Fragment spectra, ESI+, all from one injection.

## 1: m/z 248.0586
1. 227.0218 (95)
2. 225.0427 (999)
Likely siloxane background ion. Eluted at 2.2 min.

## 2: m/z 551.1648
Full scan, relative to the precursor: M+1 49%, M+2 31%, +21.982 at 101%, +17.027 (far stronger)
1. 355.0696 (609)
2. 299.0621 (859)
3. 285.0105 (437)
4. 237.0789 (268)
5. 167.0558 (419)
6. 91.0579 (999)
Likely siloxane background ion. Eluted at 2.2 min.

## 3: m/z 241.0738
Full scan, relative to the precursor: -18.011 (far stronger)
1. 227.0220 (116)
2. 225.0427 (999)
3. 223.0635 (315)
Likely siloxane background ion. Eluted at 2.2 min.

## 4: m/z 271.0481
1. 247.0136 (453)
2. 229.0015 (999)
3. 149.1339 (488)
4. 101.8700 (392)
Tentative composition C11H12ClN2O4+. Another ion of the same compound would help confirm this. Eluted at 2.2 min.

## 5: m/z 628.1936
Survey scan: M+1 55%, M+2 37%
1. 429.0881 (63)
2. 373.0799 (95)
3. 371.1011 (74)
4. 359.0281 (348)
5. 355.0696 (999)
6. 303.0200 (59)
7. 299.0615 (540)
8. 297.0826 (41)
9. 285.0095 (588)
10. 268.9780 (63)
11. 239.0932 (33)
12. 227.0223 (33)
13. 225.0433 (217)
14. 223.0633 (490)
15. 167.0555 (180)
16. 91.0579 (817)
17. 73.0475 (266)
Likely siloxane background ion. Eluted at 2.2 min.

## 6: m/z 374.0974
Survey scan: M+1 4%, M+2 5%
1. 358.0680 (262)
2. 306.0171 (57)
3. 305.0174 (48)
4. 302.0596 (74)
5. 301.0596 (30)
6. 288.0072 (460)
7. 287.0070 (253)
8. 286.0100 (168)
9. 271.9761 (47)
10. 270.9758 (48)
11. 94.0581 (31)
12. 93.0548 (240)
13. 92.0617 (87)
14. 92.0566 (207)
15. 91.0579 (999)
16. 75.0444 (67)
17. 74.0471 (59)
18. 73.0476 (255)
Candidate ion formulas, none certain: C15H18F2N3O4S+ (score 0.55, explains 57%). The first would be C15H17F2N3O4S as [M+H]+. If C15H18F2N3O4S+: assigned ions: 358.0680 C14H14F2N3O4S+, 286.0100 C10H6F2N3O3S+, 93.0548 C3H9O3+, 91.0579 C4H11S+, 75.0444 C3H7O2+. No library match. Eluted at 2.2 min.

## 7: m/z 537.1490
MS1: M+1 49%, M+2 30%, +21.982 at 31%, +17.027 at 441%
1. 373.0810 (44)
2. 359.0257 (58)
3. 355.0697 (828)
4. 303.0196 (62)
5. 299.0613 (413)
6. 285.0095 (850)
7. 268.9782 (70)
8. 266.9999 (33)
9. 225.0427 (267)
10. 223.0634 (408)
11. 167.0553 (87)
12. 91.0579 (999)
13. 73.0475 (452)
Likely siloxane background ion. Eluted at 2.2 min.

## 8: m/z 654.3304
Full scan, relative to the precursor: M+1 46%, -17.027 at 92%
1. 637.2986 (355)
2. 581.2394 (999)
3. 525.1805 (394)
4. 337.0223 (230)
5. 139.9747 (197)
Tentative composition C23H49N7NaO13+. Another ion of the same compound would help confirm this. Eluted at 2.2 min.
Peak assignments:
581.2394 = C19H38N6NaO13+ loss of C4H11N
525.1805 = C15H30N6NaO13+ loss of C8H19N

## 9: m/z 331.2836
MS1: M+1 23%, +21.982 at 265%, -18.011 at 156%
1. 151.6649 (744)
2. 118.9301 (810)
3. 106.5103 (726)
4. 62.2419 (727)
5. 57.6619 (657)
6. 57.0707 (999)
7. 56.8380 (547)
Ion formula C19H39O4+; adduct and structure open. This scan alone may not settle the call. Some main peaks are unassigned, so the spectrum may be mixed. Eluted at 2.2 min.

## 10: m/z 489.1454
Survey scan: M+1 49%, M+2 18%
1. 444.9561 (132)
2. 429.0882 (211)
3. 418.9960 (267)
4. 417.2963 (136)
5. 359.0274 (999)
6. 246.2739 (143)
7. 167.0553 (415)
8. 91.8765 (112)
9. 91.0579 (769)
Likely siloxane background ion. Eluted at 2.2 min.

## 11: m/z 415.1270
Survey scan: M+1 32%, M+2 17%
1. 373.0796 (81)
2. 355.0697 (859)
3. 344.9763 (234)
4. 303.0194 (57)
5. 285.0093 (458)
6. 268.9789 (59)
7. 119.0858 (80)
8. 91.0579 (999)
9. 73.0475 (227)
Likely siloxane background ion. Eluted at 2.2 min.

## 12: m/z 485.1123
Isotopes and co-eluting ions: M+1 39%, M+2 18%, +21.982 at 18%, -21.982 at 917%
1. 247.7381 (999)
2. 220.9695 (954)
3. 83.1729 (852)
Tentative composition C23H21F3N2NaO3S+. Another ion of the same compound would help confirm this. Some main peaks are unassigned, so the spectrum may be mixed. Eluted at 2.3 min.

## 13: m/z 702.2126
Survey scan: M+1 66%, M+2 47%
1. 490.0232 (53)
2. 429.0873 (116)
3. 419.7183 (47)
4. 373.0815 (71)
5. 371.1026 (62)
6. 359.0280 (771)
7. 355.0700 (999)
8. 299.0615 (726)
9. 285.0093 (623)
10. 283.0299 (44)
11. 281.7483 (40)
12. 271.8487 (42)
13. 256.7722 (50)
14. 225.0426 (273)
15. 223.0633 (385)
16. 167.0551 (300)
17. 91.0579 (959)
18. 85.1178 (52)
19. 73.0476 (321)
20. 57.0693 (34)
Likely siloxane background ion. Eluted at 2.3 min.

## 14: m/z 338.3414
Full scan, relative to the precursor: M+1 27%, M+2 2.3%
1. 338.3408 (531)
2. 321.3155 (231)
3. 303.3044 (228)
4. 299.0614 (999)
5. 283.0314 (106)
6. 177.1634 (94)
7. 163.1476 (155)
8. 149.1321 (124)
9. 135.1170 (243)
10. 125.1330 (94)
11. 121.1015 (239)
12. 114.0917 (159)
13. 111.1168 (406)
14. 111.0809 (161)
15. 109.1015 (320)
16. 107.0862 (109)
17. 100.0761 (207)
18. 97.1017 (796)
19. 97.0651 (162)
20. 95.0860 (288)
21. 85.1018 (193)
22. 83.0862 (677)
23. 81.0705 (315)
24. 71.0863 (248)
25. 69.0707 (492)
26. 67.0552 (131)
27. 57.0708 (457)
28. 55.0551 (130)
Mass differences fit NH3 to 321.3155, H2O + NH3 to 303.3044. Formula: undetermined. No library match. Eluted at 2.3 min.

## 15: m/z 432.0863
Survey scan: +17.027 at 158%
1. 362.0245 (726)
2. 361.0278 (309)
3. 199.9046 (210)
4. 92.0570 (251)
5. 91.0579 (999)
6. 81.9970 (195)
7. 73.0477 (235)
Candidate ion formulas, none certain: C19H18N3O7S+ (score 0.28, explains 56%). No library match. Eluted at 2.3 min.

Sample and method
Organism: Homo sapiens
Acquired on: Thermo Scientific Q Exactive Orbitrap
Treatment: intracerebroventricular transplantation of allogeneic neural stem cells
Time: run-in start (before transplantation)
Material: cerebrospinal fluid
Clinical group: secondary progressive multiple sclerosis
Method: lipidomics positive mode
Sample metadata: time group: START
Title: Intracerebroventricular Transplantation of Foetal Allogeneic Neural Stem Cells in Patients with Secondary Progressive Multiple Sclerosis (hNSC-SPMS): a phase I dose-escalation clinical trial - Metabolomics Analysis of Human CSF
